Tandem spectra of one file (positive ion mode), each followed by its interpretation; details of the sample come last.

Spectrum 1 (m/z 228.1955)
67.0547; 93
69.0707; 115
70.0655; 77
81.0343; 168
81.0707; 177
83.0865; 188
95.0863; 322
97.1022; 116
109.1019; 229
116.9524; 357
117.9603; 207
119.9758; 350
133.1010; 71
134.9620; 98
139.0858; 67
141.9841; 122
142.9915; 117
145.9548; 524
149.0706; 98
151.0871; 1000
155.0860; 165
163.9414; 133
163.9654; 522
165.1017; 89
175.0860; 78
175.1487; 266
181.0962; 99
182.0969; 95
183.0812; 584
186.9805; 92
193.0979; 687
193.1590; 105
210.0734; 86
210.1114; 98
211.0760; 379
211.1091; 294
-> Best ion formula, uncertain: C13H26NO2+. Much of the strong signal is not assigned to this ion. Observed at 776 s.

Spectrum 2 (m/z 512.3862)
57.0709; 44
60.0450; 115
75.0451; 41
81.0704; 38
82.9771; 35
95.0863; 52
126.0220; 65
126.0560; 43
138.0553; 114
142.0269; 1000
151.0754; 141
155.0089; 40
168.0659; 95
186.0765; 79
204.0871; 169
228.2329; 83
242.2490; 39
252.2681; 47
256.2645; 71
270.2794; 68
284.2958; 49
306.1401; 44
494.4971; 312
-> Best ion formula, uncertain: C29H55NO4P+. Confidence 0.67. Observed at 777 s.
Fragment ions: 57.0709 C4H9+; 60.0450 C2H6NO+; 95.0863 C7H11+; 142.0269 C2H9NO4P+; 228.2329 C14H30NO+; 256.2645 C16H34NO+; 284.2958 C18H38NO+

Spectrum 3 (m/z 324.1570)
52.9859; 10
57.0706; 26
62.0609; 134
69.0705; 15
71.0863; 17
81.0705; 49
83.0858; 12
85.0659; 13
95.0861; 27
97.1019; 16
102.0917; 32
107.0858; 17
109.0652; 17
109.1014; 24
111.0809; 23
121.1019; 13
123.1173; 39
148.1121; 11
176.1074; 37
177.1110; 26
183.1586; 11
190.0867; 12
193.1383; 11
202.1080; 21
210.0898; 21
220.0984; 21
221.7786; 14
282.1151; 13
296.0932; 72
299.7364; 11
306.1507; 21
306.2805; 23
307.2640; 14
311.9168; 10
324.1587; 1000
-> Fragments with one fitting formula: 123.1173 C9H15+, 121.1019 C9H13+, 111.0809 C7H11O+, 109.1014 C8H13+, 109.0652 C7H9O+, 107.0858 C8H11+, 102.0917 C5H12NO+, 97.1019 C7H13+, 95.0861 C7H11+, 83.0858 C6H11+, 81.0705 C6H9+, 71.0863 C5H11+, 69.0705 C5H9+, 62.0609 C2H8NO+, 57.0706 C4H9+. No formula scored well. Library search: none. Observed at 777 s.

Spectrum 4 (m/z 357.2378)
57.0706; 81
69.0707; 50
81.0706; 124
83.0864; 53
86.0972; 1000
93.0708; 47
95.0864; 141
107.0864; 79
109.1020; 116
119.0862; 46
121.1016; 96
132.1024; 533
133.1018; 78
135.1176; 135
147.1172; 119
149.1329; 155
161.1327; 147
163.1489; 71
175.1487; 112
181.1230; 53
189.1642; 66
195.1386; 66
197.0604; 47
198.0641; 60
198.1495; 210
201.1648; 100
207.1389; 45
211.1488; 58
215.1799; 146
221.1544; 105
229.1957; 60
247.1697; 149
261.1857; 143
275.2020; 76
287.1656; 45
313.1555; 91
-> Ranked ion formulas (unconfirmed): C18H33N2O5+, score 0.65. If right, neutral C18H32N2O5, [M+H]+. If C18H33N2O5+: peaks explained: 261.1857 C17H25O2+, 247.1697 C16H23O2+, 229.1957 C17H25+, 221.1544 C14H21O2+, 215.1799 C16H23+, 211.1488 C16H19+, 207.1389 C13H19O2+, 201.1648 C15H21+, 198.1495 C11H20NO2+, 195.1386 C12H19O2+, 189.1642 C14H21+, 181.1230 C11H17O2+, 175.1487 C13H19+, 163.1489 C12H19+, 161.1327 C12H17+, 149.1329 C11H17+, 147.1172 C11H15+, 135.1176 C10H15+, 133.1018 C10H13+, 132.1024 C6H14NO2+, 121.1016 C9H13+, 119.0862 C9H11+, 109.1020 C8H13+, 107.0864 C8H11+, 95.0864 C7H11+, 93.0708 C7H9+, 86.0972 C5H12N+, 83.0864 C6H11+, 81.0706 C6H9+, 69.0707 C5H9+, 57.0706 C4H9+. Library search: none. Observed at 777 s.

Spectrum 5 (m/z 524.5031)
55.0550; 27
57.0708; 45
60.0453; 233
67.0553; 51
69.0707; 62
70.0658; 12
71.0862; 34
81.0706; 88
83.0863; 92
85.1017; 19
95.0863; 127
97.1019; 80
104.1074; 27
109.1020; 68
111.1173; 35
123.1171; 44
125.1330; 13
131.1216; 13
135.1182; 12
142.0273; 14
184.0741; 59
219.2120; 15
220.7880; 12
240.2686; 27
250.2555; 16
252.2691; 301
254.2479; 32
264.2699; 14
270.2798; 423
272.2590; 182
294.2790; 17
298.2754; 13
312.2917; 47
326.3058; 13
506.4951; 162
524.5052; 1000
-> Probably Cer 33:0;O3, C33H67NO4, as [M+H-H2O]+. Confidence 0.76. Observed at 777 s.
Fragment ions: 55.0550 C4H7+; 57.0708 C4H9+; 60.0453 C2H6NO+; 67.0553 C5H7+; 69.0707 C5H9+; 71.0862 C5H11+; 81.0706 C6H9+; 83.0863 C6H11+; 85.1017 C6H13+; 95.0863 C7H11+; 97.1019 C7H13+; 104.1074 C5H14NO+; 109.1020 C8H13+; 111.1173 C8H15+; 123.1171 C9H15+; 252.2691 C17H34N+; 270.2798 C17H36NO+; 272.2590 C16H34NO2+; 312.2917 C19H38NO2+; 506.4951 C33H64NO2+ (loss of H2O); 524.5052 precursor

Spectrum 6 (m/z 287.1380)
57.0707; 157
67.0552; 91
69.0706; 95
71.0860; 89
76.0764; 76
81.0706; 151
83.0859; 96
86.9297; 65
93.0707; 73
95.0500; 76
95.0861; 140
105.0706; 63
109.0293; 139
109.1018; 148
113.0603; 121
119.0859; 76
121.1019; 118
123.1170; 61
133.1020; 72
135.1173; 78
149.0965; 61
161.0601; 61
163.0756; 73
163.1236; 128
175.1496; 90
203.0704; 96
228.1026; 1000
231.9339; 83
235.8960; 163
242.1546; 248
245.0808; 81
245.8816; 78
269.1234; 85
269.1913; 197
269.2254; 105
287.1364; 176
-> Best ion formula, uncertain: C16H19N2O3+. This scan alone may not settle the call. Confidence 0.81. Observed at 777 s.
Fragment ions: 57.0707 C4H9+; 67.0552 C5H7+; 69.0706 C5H9+; 71.0860 C5H11+; 76.0764 C3H10NO+; 81.0706 C6H9+; 83.0859 C6H11+; 93.0707 C7H9+; 95.0500 C6H7O+; 95.0861 C7H11+; 105.0706 C8H9+; 109.0293 C6H5O2+; 109.1018 C8H13+; 113.0603 C6H9O2+; 119.0859 C9H11+; 121.1019 C9H13+; 123.1170 C9H15+; 133.1020 C10H13+; 135.1173 C10H15+; 149.0965 C10H13O+; 161.0601 C10H9O2+; 163.0756 C10H11O2+; 163.1236 C10H15N2+; 175.1496 C13H19+; 203.0704 C12H11O3+ (loss of C4H8N2); 228.1026 C14H14NO2+ (loss of C2H5NO)

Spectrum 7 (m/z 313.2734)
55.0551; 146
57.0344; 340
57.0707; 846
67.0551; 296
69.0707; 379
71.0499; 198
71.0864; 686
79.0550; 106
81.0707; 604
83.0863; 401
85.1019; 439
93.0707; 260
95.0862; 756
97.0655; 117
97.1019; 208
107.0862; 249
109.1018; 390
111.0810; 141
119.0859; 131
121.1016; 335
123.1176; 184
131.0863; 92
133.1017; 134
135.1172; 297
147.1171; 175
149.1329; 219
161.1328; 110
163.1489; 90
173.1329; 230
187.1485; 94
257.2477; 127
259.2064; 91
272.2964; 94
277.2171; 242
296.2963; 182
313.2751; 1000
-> Probably MG 16:0, C19H38O4, as [M+H-H2O]+. Confidence 0.78. Observed at 778 s.
Fragment ions: 55.0551 C4H7+; 57.0344 C3H5O+; 57.0707 C4H9+; 67.0551 C5H7+; 69.0707 C5H9+; 71.0499 C4H7O+; 71.0864 C5H11+; 79.0550 C6H7+; 81.0707 C6H9+; 83.0863 C6H11+; 85.1019 C6H13+; 93.0707 C7H9+; 95.0862 C7H11+; 97.0655 C6H9O+; 97.1019 C7H13+; 107.0862 C8H11+; 109.1018 C8H13+; 111.0810 C7H11O+; 119.0859 C9H11+; 121.1016 C9H13+; 123.1176 C9H15+; 131.0863 C10H11+; 133.1017 C10H13+; 135.1172 C10H15+; 147.1171 C11H15+; 149.1329 C11H17+; 161.1328 C12H17+; 163.1489 C12H19+; 257.2477 C16H33O2+ (loss of C3H4O); 313.2751 precursor

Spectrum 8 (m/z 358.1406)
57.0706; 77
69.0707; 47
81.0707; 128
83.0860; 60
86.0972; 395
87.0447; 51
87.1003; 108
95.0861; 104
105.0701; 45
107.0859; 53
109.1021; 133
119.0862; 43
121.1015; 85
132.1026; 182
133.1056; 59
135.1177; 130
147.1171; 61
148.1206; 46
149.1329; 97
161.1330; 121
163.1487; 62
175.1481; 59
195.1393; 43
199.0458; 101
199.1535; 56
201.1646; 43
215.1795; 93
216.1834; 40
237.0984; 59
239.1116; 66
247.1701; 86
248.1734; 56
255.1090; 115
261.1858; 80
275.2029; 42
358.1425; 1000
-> Fragments with one fitting formula: 163.1487 C12H19+, 161.1330 C12H17+, 149.1329 C11H17+, 147.1171 C11H15+, 135.1177 C10H15+, 132.1026 C6H14NO2+, 121.1015 C9H13+, 119.0862 C9H11+, 109.1021 C8H13+, 107.0859 C8H11+, 105.0701 C8H9+, 95.0861 C7H11+, 87.0447 C4H7O2+, 86.0972 C5H12N+, 83.0860 C6H11+, 81.0707 C6H9+, 69.0707 C5H9+, 57.0706 C4H9+. Commonly read as 86.0972 (leucine or isoleucine immonium), though other structures fit. No formula scored well. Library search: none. Observed at 778 s.

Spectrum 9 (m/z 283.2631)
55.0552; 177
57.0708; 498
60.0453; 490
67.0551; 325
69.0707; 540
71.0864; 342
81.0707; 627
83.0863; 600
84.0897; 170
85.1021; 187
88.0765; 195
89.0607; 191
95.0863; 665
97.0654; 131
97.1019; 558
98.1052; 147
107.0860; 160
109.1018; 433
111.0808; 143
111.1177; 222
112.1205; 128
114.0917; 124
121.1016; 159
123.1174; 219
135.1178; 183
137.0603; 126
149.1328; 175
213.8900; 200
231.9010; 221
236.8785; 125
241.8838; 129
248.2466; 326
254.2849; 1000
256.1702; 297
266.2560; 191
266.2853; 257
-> Ion formula C18H35O2+; adduct and structure open. Confidence 0.99. Observed at 779 s.
Fragment ions: 55.0552 C4H7+; 57.0708 C4H9+; 67.0551 C5H7+; 69.0707 C5H9+; 71.0864 C5H11+; 81.0707 C6H9+; 83.0863 C6H11+; 85.1021 C6H13+; 95.0863 C7H11+; 97.0654 C6H9O+; 97.1019 C7H13+; 107.0860 C8H11+; 109.1018 C8H13+; 111.0808 C7H11O+; 111.1177 C8H15+; 121.1016 C9H13+; 123.1174 C9H15+; 135.1178 C10H15+; 149.1328 C11H17+

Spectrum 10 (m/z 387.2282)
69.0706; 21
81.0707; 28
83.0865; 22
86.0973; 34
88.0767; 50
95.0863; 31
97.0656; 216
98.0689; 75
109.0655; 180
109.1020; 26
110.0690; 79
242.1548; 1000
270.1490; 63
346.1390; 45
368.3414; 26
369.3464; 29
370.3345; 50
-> Fragments with one fitting formula: 109.0655 C7H9O+, 97.0656 C6H9O+. Ranked ion formulas (unconfirmed): C22H31N2O4+, score 0.23. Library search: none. Observed at 779 s.

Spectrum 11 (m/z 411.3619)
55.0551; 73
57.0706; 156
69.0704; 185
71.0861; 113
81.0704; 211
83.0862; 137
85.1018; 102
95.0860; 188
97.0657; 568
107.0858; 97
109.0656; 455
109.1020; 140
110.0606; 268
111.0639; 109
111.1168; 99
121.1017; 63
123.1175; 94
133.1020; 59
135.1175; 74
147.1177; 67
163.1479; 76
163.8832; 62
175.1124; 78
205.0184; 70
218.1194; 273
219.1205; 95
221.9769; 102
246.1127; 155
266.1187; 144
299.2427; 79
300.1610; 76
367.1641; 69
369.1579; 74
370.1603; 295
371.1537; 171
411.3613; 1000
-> Fragments with one fitting formula: 147.1177 C11H15+, 135.1175 C10H15+, 133.1020 C10H13+, 123.1175 C9H15+, 121.1017 C9H13+, 111.1168 C8H15+, 110.0606 C6H8NO+, 109.1020 C8H13+, 109.0656 C7H9O+, 107.0858 C8H11+, 97.0657 C6H9O+, 95.0860 C7H11+, 85.1018 C6H13+, 83.0862 C6H11+, 81.0704 C6H9+, 71.0861 C5H11+, 69.0704 C5H9+, 57.0706 C4H9+. No formula scored well. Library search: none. Observed at 779 s.

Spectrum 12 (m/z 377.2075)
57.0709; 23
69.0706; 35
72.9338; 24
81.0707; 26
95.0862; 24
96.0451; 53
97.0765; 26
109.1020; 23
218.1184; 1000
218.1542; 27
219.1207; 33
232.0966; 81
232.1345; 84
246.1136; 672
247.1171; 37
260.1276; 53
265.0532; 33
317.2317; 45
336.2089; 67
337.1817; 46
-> Best ion formula, uncertain: C20H29N2O5+. Confidence 0.85. Observed at 779 s.
Fragment ions: 96.0451 C5H6NO+; 218.1184 C13H16NO2+; 232.1345 C14H18NO2+; 246.1136 C14H16NO3+

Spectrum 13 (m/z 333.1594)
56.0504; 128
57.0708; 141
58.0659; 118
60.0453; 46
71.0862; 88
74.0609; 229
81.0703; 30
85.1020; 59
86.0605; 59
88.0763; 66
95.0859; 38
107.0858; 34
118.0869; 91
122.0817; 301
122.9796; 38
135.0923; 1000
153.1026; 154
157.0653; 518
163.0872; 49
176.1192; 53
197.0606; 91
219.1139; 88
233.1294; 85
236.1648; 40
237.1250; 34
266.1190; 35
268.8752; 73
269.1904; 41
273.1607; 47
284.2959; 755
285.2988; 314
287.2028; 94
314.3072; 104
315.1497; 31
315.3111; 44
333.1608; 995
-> Fragments with one fitting formula: 153.1026 C8H13N2O+, 135.0923 C8H11N2+, 122.0817 C4H12NO3+, 118.0869 C5H12NO2+, 88.0763 C4H10NO+, 86.0605 C4H8NO+, 85.1020 C6H13+, 74.0609 C3H8NO+, 71.0862 C5H11+, 58.0659 C3H8N+. No formula scored well. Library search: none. Observed at 780 s.

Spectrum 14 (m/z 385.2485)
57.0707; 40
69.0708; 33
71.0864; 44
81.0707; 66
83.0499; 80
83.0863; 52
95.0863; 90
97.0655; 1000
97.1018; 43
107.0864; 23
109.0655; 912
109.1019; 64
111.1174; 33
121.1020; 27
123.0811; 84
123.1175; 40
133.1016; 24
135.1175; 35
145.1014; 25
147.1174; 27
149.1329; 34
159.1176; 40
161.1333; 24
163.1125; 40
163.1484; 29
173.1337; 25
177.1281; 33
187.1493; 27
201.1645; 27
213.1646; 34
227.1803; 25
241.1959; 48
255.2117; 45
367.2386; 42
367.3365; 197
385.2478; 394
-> Best ion formula, uncertain: C23H33N2O3+. Confidence 0.64. Observed at 780 s.
Fragment ions: 57.0707 C4H9+; 71.0864 C5H11+; 81.0707 C6H9+; 83.0499 C5H7O+; 83.0863 C6H11+; 95.0863 C7H11+; 97.0655 C6H9O+; 97.1018 C7H13+; 109.0655 C7H9O+; 109.1019 C8H13+; 123.0811 C8H11O+; 241.1959 C18H25+; 255.2117 C19H27+; 367.2386 C23H31N2O2+ (loss of H2O); 385.2478 precursor

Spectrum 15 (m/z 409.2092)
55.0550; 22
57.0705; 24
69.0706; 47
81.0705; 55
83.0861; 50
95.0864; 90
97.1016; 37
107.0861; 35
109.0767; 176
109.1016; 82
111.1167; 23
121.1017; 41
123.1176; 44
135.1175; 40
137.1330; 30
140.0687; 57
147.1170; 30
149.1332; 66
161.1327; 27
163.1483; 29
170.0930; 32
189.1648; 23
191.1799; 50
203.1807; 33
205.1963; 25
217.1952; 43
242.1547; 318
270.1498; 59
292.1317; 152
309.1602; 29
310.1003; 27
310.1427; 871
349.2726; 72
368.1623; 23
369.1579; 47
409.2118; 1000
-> Fragments with one fitting formula: 149.1332 C11H17+, 123.1176 C9H15+, 109.1016 C8H13+, 109.0767 C6H9N2+, 95.0864 C7H11+, 83.0861 C6H11+, 81.0705 C6H9+, 69.0706 C5H9+. No formula scored well. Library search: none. Observed at 780 s.

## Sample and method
Source given for the study: cereal vinegar sediment (food)
Acquired on: Q Exactive HF-X
Extract: 80% methanol
Method: positive mode, HSS T3, Q Exactive HF-X
Material: cereal vinegar sediment
Project: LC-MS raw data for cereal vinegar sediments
